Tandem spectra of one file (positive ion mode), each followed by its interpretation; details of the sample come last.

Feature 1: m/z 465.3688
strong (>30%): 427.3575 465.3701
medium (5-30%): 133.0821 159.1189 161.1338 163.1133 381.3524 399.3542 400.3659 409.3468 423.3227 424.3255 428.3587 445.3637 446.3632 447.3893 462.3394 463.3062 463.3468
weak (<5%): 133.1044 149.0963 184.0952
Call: Mass differences fit C3H6 to 423.3227. Low-mass fragments fit 149.0963 C10H13O+. Retention time: 7.9 min.

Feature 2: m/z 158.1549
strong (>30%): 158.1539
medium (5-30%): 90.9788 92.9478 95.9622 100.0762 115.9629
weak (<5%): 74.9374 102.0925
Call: Mass differences fit C4H8 to 102.0925. Low-mass fragments fit 100.0762 C5H10NO+. Retention time: 9.5 min.

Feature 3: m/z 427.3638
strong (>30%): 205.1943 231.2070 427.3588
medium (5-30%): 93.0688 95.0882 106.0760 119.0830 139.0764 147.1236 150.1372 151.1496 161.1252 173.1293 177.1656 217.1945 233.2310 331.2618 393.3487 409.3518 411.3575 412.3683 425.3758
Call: Mass differences fit H2O to 409.3518. Low-mass fragments fit 147.1236 C5H15N4O+. Retention time: 8.5 min.

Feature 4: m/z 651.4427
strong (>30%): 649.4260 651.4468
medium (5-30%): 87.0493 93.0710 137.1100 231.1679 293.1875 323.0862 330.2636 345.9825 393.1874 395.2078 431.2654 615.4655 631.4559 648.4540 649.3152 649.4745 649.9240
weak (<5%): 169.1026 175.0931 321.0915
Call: Mass differences fit HCl to 615.4655. Retention time: 7.9 min.

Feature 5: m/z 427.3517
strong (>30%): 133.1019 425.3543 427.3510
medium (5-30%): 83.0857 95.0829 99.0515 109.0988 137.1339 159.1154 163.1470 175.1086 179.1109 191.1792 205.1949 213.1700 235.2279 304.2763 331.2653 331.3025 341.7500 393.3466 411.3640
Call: Low-mass fragments fit 83.0857 C6H11+. Retention time: 8.5 min.
